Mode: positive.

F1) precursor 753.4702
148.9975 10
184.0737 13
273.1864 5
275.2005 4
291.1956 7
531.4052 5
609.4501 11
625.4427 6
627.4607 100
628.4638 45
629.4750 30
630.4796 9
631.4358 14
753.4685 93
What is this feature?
Formula candidates: C48H65O7+ (score 0.45, explains 95%); C43H65N2O9+ (score 0.14, explains 100%). Elutes at 599 s.

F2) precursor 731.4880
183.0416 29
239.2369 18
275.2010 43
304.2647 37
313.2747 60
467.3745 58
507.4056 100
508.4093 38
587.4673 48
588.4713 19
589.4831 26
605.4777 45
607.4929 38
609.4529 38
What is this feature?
No confident match or formula. Elutes at 600 s.

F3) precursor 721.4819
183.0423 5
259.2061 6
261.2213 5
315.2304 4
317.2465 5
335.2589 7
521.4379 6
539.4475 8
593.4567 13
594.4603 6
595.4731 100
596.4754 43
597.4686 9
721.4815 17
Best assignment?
Tentatively CCC=CCC=CCC=CCC=CCCCCC(=O)OC(COC(=O)CCCCCCCC=CCC=CCCCCC)COP(=O)(O)OCC or a related isomer (C41H69O8P, [M+H]+). Class: Glycerophospholipids. Elutes at 601 s.
Structure candidates for C41H69O8P [M+H]+, most likely first: 51% CCC=CCC=CCC=CCC=CCCCCC(=O)OC(COC(=O)CCCCCCCC=CCC=CCCCCC)COP(=O)(O)OCC; 4% CCC=CCC=CCC=CCCCCCCCCCC(=O)OC(COC(=O)CCCCCC=CCC=CCC=CCC)COP(=O)(O)OCC; 45% something else
Assigned peaks: 721.4815: C41H70O8P+ (precursor); 539.4475: C36H59O3+; 335.2589: C21H35O3+; 317.2465: C21H33O2+; 315.2304: C21H31O2+; 261.2213: C18H29O+; 259.2061: C18H27O+; 183.0423: C5H12O5P+

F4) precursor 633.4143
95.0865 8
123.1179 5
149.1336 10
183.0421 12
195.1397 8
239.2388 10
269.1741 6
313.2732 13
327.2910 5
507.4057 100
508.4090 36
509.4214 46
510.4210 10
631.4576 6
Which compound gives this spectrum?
Low-mass fragments fit 149.1336 C11H17+, 123.1179 C9H15+, 95.0865 C7H11+. Elutes at 604 s.

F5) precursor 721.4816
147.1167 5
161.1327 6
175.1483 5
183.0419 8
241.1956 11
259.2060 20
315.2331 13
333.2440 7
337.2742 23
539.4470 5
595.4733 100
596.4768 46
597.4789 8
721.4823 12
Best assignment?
Tentatively CCC=CCC=CCC=CCC=CCCCCC(=O)OC(COC(=O)CCCCCCCC=CCC=CCCCCC)COP(=O)(O)OCC or a related isomer (C41H69O8P, [M+H]+). Class: Glycerophospholipids. Elutes at 605 s.
Structure candidates for C41H69O8P [M+H]+, most likely first: 52% CCC=CCC=CCC=CCC=CCCCCC(=O)OC(COC(=O)CCCCCCCC=CCC=CCCCCC)COP(=O)(O)OCC; 3% CCC=CCC=CCC=CCCCCCCCCCC(=O)OC(COC(=O)CCCCCC=CCC=CCC=CCC)COP(=O)(O)OCC; 45% something else
Assigned peaks: 721.4823: C41H70O8P+ (precursor); 337.2742: C21H37O3+; 333.2440: C21H33O3+; 315.2331: C21H31O2+; 259.2060: C18H27O+; 241.1956: C18H25+; 183.0419: C5H12O5P+; 175.1483: C13H19+; 161.1327: C12H17+; 147.1167: C11H15+

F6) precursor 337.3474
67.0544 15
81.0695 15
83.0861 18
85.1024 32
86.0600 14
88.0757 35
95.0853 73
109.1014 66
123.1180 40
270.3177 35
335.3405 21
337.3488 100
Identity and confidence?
Low-mass fragments fit 123.1180 C9H15+, 109.1014 C8H13+, 95.0853 C7H11+, 88.0757 C4H10NO+, 86.0600 C4H8NO+, 85.1024 C6H13+, 83.0861 C6H11+, 81.0695 C6H9+, 67.0544 C5H7+. Elutes at 607 s.

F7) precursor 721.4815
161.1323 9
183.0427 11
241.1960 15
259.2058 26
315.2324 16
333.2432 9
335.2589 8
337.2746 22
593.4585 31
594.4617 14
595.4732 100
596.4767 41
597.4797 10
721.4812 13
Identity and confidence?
Tentatively CCC=CCC=CCC=CCC=CCCCCC(=O)OC(COC(=O)CCCCCCCC=CCC=CCCCCC)COP(=O)(O)OCC or a related isomer (C41H69O8P, [M+H]+). Elutes at 608 s.
Structure candidates for C41H69O8P [M+H]+, most likely first: 51% CCC=CCC=CCC=CCC=CCCCCC(=O)OC(COC(=O)CCCCCCCC=CCC=CCCCCC)COP(=O)(O)OCC; 3% CCC=CCC=CCC=CCCCCCCCCCC(=O)OC(COC(=O)CCCCCC=CCC=CCC=CCC)COP(=O)(O)OCC; 46% something else
Assigned peaks: 721.4812: C41H70O8P+ (precursor); 593.4585: C39H61O4+; 337.2746: C21H37O3+; 335.2589: C21H35O3+; 333.2432: C21H33O3+; 315.2324: C21H31O2+; 259.2058: C18H27O+; 241.1960: C18H25+; 161.1323: C12H17+

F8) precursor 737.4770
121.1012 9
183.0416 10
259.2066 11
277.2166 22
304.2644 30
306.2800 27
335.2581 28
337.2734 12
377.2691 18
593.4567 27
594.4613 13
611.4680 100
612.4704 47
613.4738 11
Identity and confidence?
Low-mass fragments fit 121.1012 C9H13+. Elutes at 608 s.

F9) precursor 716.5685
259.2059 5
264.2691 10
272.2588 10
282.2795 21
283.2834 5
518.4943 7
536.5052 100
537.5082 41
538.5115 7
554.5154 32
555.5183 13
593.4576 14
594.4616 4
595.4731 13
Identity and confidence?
C40H78NO9+; most likely C40H79NO10 as [M+H-H2O]+. No structure assigned. Elutes at 609 s.
Assigned peaks: 595.4731: C32H67O9+; 593.4576: C32H65O9+; 554.5154: C34H68NO4+; 536.5052: C34H66NO3+; 518.4943: C34H64NO2+; 282.2795: C18H36NO+; 272.2588: C16H34NO2+; 264.2691: C18H34N+; 259.2059: C18H27O+

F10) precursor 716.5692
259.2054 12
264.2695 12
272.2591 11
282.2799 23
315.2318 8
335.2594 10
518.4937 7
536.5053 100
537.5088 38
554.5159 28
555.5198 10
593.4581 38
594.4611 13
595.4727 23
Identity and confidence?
C40H78NO9+; most likely C40H79NO10 as [M+H-H2O]+. No structure assigned. Elutes at 610 s.
Assigned peaks: 593.4581: C32H65O9+; 554.5159: C34H68NO4+; 536.5053: C34H66NO3+; 518.4937: C34H64NO2+; 335.2594: C21H35O3+; 315.2318: C21H31O2+; 282.2799: C18H36NO+; 272.2591: C16H34NO2+; 264.2695: C18H34N+; 259.2054: C18H27O+

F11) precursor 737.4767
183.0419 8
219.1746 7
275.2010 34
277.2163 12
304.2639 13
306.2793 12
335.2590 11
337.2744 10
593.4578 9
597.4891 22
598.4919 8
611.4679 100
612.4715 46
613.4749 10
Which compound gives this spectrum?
Unknown. Elutes at 611 s.

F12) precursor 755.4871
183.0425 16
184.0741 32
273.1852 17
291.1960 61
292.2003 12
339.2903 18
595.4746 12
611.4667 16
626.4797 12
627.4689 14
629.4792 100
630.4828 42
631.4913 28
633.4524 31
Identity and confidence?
No confident match or formula. Elutes at 612 s.

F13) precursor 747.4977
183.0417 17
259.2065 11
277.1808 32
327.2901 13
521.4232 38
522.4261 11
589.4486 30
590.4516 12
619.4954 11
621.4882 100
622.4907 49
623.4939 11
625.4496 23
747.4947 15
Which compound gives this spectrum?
Best ion formula, uncertain: C43H72O8P+. Elutes at 612 s.
Structure candidates for C43H71O8P [M+H]+, most likely first: 20% CCC=CCC=CCC=CCC=CCCCCC(=O)OC(COC(=O)CCCCCCCCCC=CCC=CCC=CCC)COP(=O)(O)OCC; 11% CCC=CCC=CCC=CCC=CCCCCCCC(=O)OC(COC(=O)CCCCCCCC=CCC=CCC=CCC)COP(=O)(O)OCC; 8% CCC=CCC=CCC=CCC=CCCCCCCCCC(=O)OC(COC(=O)CCCCCC=CCC=CCC=CCC)COP(=O)(O)OCC; 61% something else
Assigned peaks: 747.4947: C43H72O8P+ (precursor); 327.2901: C20H39O3+; 277.1808: C17H25O3+; 259.2065: C18H27O+; 183.0417: C5H12O5P+

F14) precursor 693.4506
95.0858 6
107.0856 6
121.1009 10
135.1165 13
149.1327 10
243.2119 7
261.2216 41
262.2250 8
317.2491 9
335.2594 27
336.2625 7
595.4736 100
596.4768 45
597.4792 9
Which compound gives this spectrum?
Likely the lipid PA 36:6 (C39H65O8P, [M+H]+). Elutes at 613 s.
Assigned peaks: 595.4736: C39H63O4+; 335.2594: C21H35O3+; 317.2491: C21H33O2+; 261.2216: C18H29O+; 243.2119: C18H27+; 149.1327: C11H17+; 135.1165: C10H15+; 121.1009: C9H13+; 107.0856: C8H11+; 95.0858: C7H11+

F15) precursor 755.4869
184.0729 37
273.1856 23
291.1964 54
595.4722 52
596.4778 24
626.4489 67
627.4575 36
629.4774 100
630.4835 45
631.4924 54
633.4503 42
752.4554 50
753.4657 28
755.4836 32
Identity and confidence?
Formula candidates: C41H72O10P+ (score 0.45, explains 94%). Elutes at 614 s.

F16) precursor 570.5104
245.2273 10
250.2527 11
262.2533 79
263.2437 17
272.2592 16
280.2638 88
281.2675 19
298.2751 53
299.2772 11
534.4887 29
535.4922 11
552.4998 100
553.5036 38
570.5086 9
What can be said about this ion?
C34H68NO5+; most likely C34H67NO5 as [M+H]+. No structure assigned. Elutes at 623 s.
Assigned peaks: 570.5086: C34H68NO5+ (precursor); 552.4998: C34H66NO4+; 534.4887: C34H64NO3+; 298.2751: C18H36NO2+; 280.2638: C18H34NO+; 272.2592: C16H34NO2+; 262.2533: C18H32N+; 250.2527: C17H32N+; 245.2273: C18H29+

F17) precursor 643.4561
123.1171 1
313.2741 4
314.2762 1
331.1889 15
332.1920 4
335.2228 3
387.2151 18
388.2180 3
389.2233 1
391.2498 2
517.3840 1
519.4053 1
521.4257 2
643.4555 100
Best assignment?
Best ion formula, uncertain: C37H64NaO7+. Elutes at 624 s.
Assigned peaks: 517.3840: C30H54NaO5+; 391.2498: C23H35O5+; 387.2151: C21H32NaO5+; 335.2228: C20H31O4+; 313.2741: C19H37O3+; 123.1171: C9H15+

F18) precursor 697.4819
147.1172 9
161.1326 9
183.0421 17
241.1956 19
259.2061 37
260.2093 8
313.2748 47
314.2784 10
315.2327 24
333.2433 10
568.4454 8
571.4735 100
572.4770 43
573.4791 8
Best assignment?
C39H70O8P+; most likely C39H69O8P as [M+H]+. No structure assigned. A better scan would help confirm this. Elutes at 628 s.
Structure candidates for C39H69O8P [M+H]+, most likely first: 24% CCC=CCC=CCC=CCC=CCCCCC(=O)OC(COC(=O)CCCCCCCCCCCCCCC)COP(=O)(O)OCC; 76% something else
Assigned peaks: 571.4735: C37H63O4+; 333.2433: C21H33O3+; 315.2327: C21H31O2+; 313.2748: C19H37O3+; 259.2061: C18H27O+; 241.1956: C18H25+; 183.0421: C5H12O5P+; 161.1326: C12H17+; 147.1172: C11H15+

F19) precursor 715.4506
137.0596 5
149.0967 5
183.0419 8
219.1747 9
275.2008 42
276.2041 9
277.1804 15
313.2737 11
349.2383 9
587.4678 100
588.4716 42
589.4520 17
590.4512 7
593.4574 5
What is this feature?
Formula candidates: C36H69NaO10P+ (score 0.27, explains 100%). Low-mass fragments fit 149.0967 C10H13O+. Elutes at 629 s.

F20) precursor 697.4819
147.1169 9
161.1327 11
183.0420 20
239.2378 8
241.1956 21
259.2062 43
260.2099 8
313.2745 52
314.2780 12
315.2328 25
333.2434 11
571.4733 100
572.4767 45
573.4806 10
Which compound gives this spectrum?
C39H70O8P+; most likely C39H69O8P as [M+H]+. No structure assigned. Class: Glycerophospholipids. A better scan would help confirm this. Elutes at 629 s.
Structure candidates for C39H69O8P [M+H]+, most likely first: 27% CCC=CCC=CCC=CCC=CCCCCC(=O)OC(COC(=O)CCCCCCCCCCCCCCC)COP(=O)(O)OCC; 3% CCC=CCC=CCC=CCC=CCCCCC(=O)OCC(COP(=O)(O)OCC)OC(=O)CCCCCCCCCCCCCCC (in silico); 70% something else
Assigned peaks: 571.4733: C37H63O4+; 333.2434: C21H33O3+; 315.2328: C21H31O2+; 313.2745: C19H37O3+; 259.2062: C18H27O+; 241.1956: C18H25+; 239.2378: C16H31O+; 183.0420: C5H12O5P+; 161.1327: C12H17+; 147.1169: C11H15+

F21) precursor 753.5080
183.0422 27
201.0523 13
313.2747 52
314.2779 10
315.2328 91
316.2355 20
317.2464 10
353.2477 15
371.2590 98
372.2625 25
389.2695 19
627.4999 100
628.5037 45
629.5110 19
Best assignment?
No annotation. Elutes at 631 s.

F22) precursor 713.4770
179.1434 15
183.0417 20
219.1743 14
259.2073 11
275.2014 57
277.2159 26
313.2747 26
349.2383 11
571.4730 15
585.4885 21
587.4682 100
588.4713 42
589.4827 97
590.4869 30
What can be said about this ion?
Unknown. Elutes at 631 s.

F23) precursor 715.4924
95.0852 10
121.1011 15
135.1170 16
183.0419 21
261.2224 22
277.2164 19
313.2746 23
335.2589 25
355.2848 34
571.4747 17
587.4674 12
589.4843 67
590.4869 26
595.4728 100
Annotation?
Best ion formula, uncertain: C39H72O9P+. Another ion of the same compound would help confirm this. Elutes at 634 s.
Assigned peaks: 595.4728: C32H68O7P+; 589.4843: C37H65O5+; 587.4674: C37H63O5+; 571.4747: C37H63O4+; 355.2848: C21H39O4+; 335.2589: C21H35O3+; 313.2746: C19H37O3+; 277.2164: C18H29O2+; 261.2224: C18H29O+; 183.0419: C5H12O5P+; 135.1170: C10H15+; 121.1011: C9H13+; 95.0852: C7H11+

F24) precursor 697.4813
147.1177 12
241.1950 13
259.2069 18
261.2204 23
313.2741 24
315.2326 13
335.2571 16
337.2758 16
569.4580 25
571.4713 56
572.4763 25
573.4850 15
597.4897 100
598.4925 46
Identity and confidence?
C39H70O8P+; most likely C39H69O8P as [M+H]+. No structure assigned. Class: Glycerophospholipids. Elutes at 635 s.
Structure candidates for C39H69O8P [M+H]+, most likely first: 30% CCC=CCC=CCC=CCC=CCCCCC(=O)OC(COC(=O)CCCCCCCCCCCCCCC)COP(=O)(O)OCC; 3% CCC=CCC=CCC=CCC=CCCCCC(=O)OCC(COP(=O)(O)OCC)OC(=O)CCCCCCCCCCCCCCC (in silico); 67% something else
Assigned peaks: 597.4897: C39H65O4+; 573.4850: C37H65O4+; 571.4713: C37H63O4+; 337.2758: C21H37O3+; 335.2571: C21H35O3+; 315.2326: C21H31O2+; 313.2741: C19H37O3+; 261.2204: C18H29O+; 259.2069: C18H27O+; 241.1950: C18H25+; 147.1177: C11H15+

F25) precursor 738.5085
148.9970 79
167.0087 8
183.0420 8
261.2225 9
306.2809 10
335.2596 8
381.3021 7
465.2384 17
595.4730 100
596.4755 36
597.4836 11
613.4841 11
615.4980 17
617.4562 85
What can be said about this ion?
Best ion formula, uncertain: C41H73NO8P+. Elutes at 638 s.
Structure candidates for C41H69O8P [M+NH4]+, most likely first: 19% CCC=CCC=CCC=CCCCCCCCC(=O)OCC(COP(=O)(O)OCC)OC(=O)CCCCCCCC=CCC=CCC=CCC; 81% something else
Assigned peaks: 617.4562: C34H66O7P+; 615.4980: C39H67O5+; 465.2384: C25H38O6P+; 335.2596: C21H35O3+; 306.2809: C20H36NO+; 261.2225: C18H29O+; 183.0420: C5H12O5P+

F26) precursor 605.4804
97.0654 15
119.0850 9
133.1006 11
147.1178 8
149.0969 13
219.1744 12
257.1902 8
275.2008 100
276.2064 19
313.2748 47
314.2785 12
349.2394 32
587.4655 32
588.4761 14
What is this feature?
Best ion formula, uncertain: C37H65O6+. Elutes at 639 s.
Assigned peaks: 588.4761: C37H64O5+•; 587.4655: C37H63O5+; 349.2394: C21H33O4+; 313.2748: C19H37O3+; 275.2008: C18H27O2+; 257.1902: C18H25O+; 219.1744: C15H23O+; 149.0969: C10H13O+; 147.1178: C11H15+; 133.1006: C10H13+; 119.0850: C9H11+; 97.0654: C6H9O+

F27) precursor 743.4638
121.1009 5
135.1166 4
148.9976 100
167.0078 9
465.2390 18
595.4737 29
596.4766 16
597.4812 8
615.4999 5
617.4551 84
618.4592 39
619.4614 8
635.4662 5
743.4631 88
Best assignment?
Tentatively CCC=CCC=CCC=CCCCCCCCC(=O)OCC(COP(=O)(O)OCC)OC(=O)CCCCCCCC=CCC=CCC=CCC or a related isomer (C41H69O8P, [M+Na]+). Class: Glycerophospholipids. Elutes at 641 s.
Structure candidates for C41H69O8P [M+Na]+, most likely first: 51% CCC=CCC=CCC=CCCCCCCCC(=O)OCC(COP(=O)(O)OCC)OC(=O)CCCCCCCC=CCC=CCC=CCC; 11% CCC=CCC=CCC=CCCCCCCCCCC(=O)OC(COC(=O)CCCCCC=CCC=CCC=CCC)COP(=O)(O)OCC; 38% something else
Assigned peaks: 743.4631: C41H69NaO8P+ (precursor); 167.0078: C2H9NaO5P+; 148.9976: C2H7NaO4P+; 135.1166: C10H15+; 121.1009: C9H13+

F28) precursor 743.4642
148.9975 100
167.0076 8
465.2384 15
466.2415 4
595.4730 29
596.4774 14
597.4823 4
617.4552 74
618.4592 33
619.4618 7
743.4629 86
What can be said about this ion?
Tentatively CCC=CCC=CCC=CCCCCCCCC(=O)OCC(COP(=O)(O)OCC)OC(=O)CCCCCCCC=CCC=CCC=CCC or a related isomer (C41H69O8P, [M+Na]+). Class: Glycerophospholipids. Elutes at 642 s.
Structure candidates for C41H69O8P [M+Na]+, most likely first: 52% CCC=CCC=CCC=CCCCCCCCC(=O)OCC(COP(=O)(O)OCC)OC(=O)CCCCCCCC=CCC=CCC=CCC; 11% CCC=CCC=CCC=CCCCCCCCCCC(=O)OC(COC(=O)CCCCCC=CCC=CCC=CCC)COP(=O)(O)OCC; 37% something else
Assigned peaks: 743.4629: C41H69NaO8P+ (precursor); 167.0076: C2H9NaO5P+; 148.9975: C2H7NaO4P+

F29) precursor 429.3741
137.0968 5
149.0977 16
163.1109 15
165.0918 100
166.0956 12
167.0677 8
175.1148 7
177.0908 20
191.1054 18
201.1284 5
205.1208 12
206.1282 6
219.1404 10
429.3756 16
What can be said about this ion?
Best ion formula, uncertain: C29H49O2+. Elutes at 644 s.
Structure candidates, most likely first: 30% Cc1c(C)c2c(c(C)c1O)C=CC(C)(CCCC(C)CCCC(C)CCCC(C)C)O2 as [M+H]+; 7% Tocopherylquinone, CC1=C(C)C(=O)C(CCC(C)(O)CCCC(C)CCCC(C)CCCC(C)C)=C(C)C1=O as [M+H-H2O]+; 63% something else
Assigned peaks: 429.3756: C29H49O2+ (precursor); 205.1208: C13H17O2+; 201.1284: C14H17O+; 191.1054: C12H15O2+; 177.0908: C11H13O2+; 165.0918: C10H13O2+; 163.1109: C11H15O+; 137.0968: C9H13O+

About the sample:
Source given for the study: food metagenome
Acquired on: maXis
This injection: treatment: raw; extract: ethanol; method: C18 RP-UHPLC, maXis Impact QTOF, positive mode; material: brussel sprout
Dataset: Qiime2 Metabolomics Plugin - Tutorial - Categorical Data
